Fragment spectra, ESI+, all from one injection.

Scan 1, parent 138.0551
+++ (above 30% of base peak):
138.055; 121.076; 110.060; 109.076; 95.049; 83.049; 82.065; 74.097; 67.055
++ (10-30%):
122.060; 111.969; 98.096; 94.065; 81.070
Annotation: The ion is C7H8NO2+. RT = 183 s

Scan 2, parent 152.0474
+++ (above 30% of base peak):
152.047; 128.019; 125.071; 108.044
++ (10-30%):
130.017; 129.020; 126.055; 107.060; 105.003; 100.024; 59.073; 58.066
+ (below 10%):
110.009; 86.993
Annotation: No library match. Formula: undetermined. Fragments with one fitting formula: 108.044 C6H6NO+, 58.066 C3H8N+. RT = 185 s

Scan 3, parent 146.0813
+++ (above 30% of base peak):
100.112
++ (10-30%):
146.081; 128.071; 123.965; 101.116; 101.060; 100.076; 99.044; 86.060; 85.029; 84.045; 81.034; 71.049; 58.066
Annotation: The ion is C6H12NO3+. (p = 0.99). RT = 186 s.
Annotated peaks: 146.081: C6H12NO3+ (precursor) | 128.071: C6H10NO2+ (H2O lost) | 101.060: C5H9O2+ (CH3NO lost) | 100.076: C5H10NO+ (CH2O2 lost) | 99.044: C5H7O2+ (CH5NO lost) | 86.060: C4H8NO+ (C2H4O2 lost) | 85.029: C4H5O2+ (C2H7NO lost) | 84.045: C4H6NO+ (C2H6O2 lost) | 81.034: C5H5O+ (CH7NO2 lost) | 71.049: C4H7O+ (C2H5NO2 lost) | 58.066: C3H8N+ (C3H4O3 lost)
Possible structures for C6H11NO3 [M+H]+ (probability): 0.09 5-oxo-norleucine, CC(=O)CCC(N)C(=O)O | 0.03 6-amino-2-oxohexanoic acid, NCCCCC(=O)C(=O)O | 0.88 not listed

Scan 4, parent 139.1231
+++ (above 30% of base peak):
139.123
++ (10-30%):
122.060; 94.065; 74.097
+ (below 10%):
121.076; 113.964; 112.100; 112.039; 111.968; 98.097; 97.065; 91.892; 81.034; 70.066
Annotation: Tentative composition C8H15N2+. RT = 187 s

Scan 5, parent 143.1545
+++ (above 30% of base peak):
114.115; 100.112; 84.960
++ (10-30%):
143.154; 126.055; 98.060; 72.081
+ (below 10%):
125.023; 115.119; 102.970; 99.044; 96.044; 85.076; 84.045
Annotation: C8H19N2+; most likely C8H18N2 as [M+H]+. No structure assigned. (p = 0.81). RT = 192 s.
Annotated peaks: 143.154: C8H19N2+ (precursor) | 100.112: C6H14N+ (C2H5N lost) | 85.076: C4H9N2+ (C4H10 lost) | 72.081: C4H10N+ (C4H9N lost)

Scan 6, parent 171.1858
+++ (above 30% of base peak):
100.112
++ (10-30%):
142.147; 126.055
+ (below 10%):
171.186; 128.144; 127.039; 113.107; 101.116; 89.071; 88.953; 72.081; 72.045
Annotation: C10H23N2+; most likely C10H22N2 as [M+H]+. No structure assigned. (p = 0.89). RT = 194 s.
Annotated peaks: 171.186: C10H23N2+ (precursor) | 128.144: C8H18N+ (C2H5N lost) | 113.107: C6H13N2+ (C4H10 lost) | 100.112: C6H14N+ (C4H9N lost) | 72.081: C4H10N+ (C6H13N lost)

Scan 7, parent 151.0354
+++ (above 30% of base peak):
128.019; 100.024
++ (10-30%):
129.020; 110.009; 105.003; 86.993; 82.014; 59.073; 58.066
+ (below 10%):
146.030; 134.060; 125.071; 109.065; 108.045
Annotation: Likely magnesium adduct ion: MgC5H7N2O2+. A better scan would help confirm this. (p = 0.77). RT = 195 s

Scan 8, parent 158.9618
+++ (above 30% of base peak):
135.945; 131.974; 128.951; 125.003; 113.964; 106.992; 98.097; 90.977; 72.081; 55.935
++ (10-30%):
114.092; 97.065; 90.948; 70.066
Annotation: Reads as inorganic or metal-containing ion. (p = 0.80). RT = 195 s

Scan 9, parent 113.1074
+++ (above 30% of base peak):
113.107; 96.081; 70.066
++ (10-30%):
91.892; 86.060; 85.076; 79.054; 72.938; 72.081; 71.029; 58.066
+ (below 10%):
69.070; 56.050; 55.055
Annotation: C6H13N2+; most likely C6H12N2 as [M+H]+. No structure assigned. (p = 0.87). RT = 195 s.
Annotated peaks: 113.107: C6H13N2+ (precursor) | 96.081: C6H10N+ (NH3 lost) | 85.076: C4H9N2+ (C2H4 lost) | 72.081: C4H10N+ (C2H3N lost) | 70.066: C4H8N+ (C2H5N lost) | 69.070: C5H9+ (CH4N2 lost) | 58.066: C3H8N+ (C3H5N lost) | 56.050: C3H6N+ (C3H7N lost) | 55.055: C4H7+ (C2H6N2 lost)

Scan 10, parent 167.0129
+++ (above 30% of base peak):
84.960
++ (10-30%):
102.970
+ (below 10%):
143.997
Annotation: Reads as inorganic or metal-containing ion. (p = 0.80). RT = 196 s

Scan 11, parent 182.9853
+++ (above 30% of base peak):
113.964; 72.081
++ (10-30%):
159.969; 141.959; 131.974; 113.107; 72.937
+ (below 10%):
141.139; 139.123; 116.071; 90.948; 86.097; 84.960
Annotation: Likely iron adduct ion: FeC5H7N2O2+. (p = 0.82). RT = 196 s

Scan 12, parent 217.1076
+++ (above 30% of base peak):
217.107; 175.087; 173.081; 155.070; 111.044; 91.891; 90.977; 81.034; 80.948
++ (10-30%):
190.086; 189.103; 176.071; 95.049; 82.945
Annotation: Tentative composition C10H17O5+. A better scan would help confirm this. Much of the strong signal is not assigned to this ion. RT = 198 s

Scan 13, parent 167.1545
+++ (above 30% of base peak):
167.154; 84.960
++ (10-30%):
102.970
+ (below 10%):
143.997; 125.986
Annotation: Tentative composition C10H19N2+. The call may need more than this one scan. Much of the strong signal is not assigned to this ion. RT = 199 s

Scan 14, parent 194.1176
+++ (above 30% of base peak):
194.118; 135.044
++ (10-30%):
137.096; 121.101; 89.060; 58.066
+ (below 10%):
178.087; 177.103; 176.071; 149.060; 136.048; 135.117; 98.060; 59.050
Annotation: C11H16NO2+; most likely C11H15NO2 as [M+H]+. No structure assigned. A better scan would help confirm this. (p = 0.79). RT = 205 s.
Annotated peaks: 194.118: C11H16NO2+ (precursor) | 178.087: C10H12NO2+ (CH4 lost) | 149.060: C9H9O2+ (C2H7N lost) | 137.096: C9H13O+ (C2H3NO lost) | 135.117: C10H15+ (CHNO2 lost) | 135.044: C8H7O2+ (C3H9N lost) | 121.101: C9H13+ (C2H3NO2 lost) | 98.060: C5H8NO+ (C6H8O lost) | 59.050: C3H7O+ | 58.066: C3H8N+
Possible structures (probability): 0.41 3,4-Methylenedioxy-N-methylamphetamine (MDMA), CNC(C)Cc1ccc2c(c1)OCO2 as [M+H]+ | 0.12 1,3-Benzodioxolylbutanamine, CCC(N)Cc1ccc2c(c1)OCO2 as [M+H]+ | 0.10 (3-carboxyphenyl)methyl-trimethylazanium, C[N+](C)(C)Cc1cccc(C(=O)O)c1 as [M]+ | 0.03 C[N+](C)(C)CC(=O)c1ccc(O)cc1 as [M]+ (in silico) | 0.34 not listed

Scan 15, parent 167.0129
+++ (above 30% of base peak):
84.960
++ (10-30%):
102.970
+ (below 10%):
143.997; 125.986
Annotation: Reads as inorganic or metal-containing ion. (p = 0.80). RT = 209 s

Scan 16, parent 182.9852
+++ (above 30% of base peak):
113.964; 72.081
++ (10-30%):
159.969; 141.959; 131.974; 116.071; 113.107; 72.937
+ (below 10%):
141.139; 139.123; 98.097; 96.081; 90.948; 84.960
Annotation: Reads as inorganic or metal-containing ion. (p = 0.80). RT = 210 s

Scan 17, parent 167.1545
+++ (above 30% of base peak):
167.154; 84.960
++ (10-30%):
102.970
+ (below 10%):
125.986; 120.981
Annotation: Tentative composition C10H19N2+. This ion alone may not settle the call. Much of the strong signal is not assigned to this ion. RT = 210 s

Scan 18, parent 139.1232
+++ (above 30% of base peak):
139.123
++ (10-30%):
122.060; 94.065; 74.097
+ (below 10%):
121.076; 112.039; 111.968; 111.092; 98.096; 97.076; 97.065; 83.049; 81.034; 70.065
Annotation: Tentative composition C8H15N2+. RT = 212 s

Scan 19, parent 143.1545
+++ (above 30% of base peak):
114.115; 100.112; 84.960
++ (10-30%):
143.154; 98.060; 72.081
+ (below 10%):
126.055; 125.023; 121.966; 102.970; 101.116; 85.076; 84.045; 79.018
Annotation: C8H19N2+; most likely C8H18N2 as [M+H]+. No structure assigned. (p = 0.81). RT = 213 s.
Annotated peaks: 143.154: C8H19N2+ (precursor) | 100.112: C6H14N+ (C2H5N lost) | 85.076: C4H9N2+ (C4H10 lost) | 72.081: C4H10N+ (C4H9N lost)

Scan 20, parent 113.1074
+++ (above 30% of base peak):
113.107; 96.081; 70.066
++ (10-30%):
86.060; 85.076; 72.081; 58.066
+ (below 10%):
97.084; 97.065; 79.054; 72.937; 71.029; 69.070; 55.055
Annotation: C6H13N2+; most likely C6H12N2 as [M+H]+. No structure assigned. (p = 0.87). RT = 214 s.
Annotated peaks: 113.107: C6H13N2+ (precursor) | 96.081: C6H10N+ (NH3 lost) | 85.076: C4H9N2+ (C2H4 lost) | 72.081: C4H10N+ (C2H3N lost) | 70.066: C4H8N+ (C2H5N lost) | 69.070: C5H9+ (CH4N2 lost) | 58.066: C3H8N+ (C3H5N lost) | 55.055: C4H7+ (C2H6N2 lost)

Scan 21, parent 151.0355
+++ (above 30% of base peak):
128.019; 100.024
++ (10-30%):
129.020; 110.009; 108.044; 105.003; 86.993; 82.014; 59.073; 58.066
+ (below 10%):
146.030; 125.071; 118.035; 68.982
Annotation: Likely magnesium adduct ion: MgC5H7N2O2+. A better scan would help confirm this. (p = 0.77). RT = 217 s

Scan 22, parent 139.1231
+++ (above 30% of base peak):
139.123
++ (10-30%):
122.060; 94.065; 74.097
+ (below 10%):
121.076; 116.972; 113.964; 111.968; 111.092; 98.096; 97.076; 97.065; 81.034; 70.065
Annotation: Tentative composition C8H15N2+. (p = 0.85). RT = 224 s.
Annotated peaks: 139.123: C8H15N2+ (precursor) | 111.092: C6H11N2+ (C2H4 lost) | 98.096: C6H12N+ (C2H3N lost) | 97.076: C5H9N2+ (C3H6 lost) | 94.065: C6H8N+ (C2H7N lost) | 74.097: C4H12N+ (C4H3N lost) | 70.065: C4H8N+ (C4H7N lost)

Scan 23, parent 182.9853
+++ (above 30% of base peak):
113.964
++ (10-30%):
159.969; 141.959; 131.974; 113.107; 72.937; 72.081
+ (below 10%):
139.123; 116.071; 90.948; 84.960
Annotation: Reads as inorganic or metal-containing ion. (p = 0.80). RT = 231 s

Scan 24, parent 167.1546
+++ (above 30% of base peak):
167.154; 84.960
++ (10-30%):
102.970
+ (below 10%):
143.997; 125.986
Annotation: Tentative composition C10H19N2+. This ion alone may not settle the call. Much of the strong signal is not assigned to this ion. RT = 231 s

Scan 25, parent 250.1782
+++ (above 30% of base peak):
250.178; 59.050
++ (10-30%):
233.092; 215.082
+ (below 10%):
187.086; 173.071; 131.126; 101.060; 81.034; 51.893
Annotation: The ion is C13H25NNaO2+. This ion alone may not settle the call. RT = 232 s

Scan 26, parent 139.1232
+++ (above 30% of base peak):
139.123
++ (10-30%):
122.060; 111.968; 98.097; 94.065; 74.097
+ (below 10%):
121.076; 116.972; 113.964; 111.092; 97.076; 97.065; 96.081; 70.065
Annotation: Tentative composition C8H15N2+. RT = 235 s

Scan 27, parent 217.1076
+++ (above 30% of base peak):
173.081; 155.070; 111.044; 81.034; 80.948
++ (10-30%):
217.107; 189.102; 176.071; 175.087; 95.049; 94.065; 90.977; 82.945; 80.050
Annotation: Tentative composition C10H17O5+. The call may need more than this one scan. RT = 236 s

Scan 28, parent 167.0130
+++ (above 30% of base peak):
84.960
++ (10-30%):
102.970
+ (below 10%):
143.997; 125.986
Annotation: Reads as inorganic or metal-containing ion. (p = 0.80). RT = 239 s

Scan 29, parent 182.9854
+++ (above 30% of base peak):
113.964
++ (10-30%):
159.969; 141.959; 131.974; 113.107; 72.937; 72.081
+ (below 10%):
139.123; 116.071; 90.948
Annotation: Reads as inorganic or metal-containing ion. (p = 0.80). RT = 242 s

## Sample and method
Sample origin: Homo sapiens
Acquired on: Q Exactive
Material: human milk
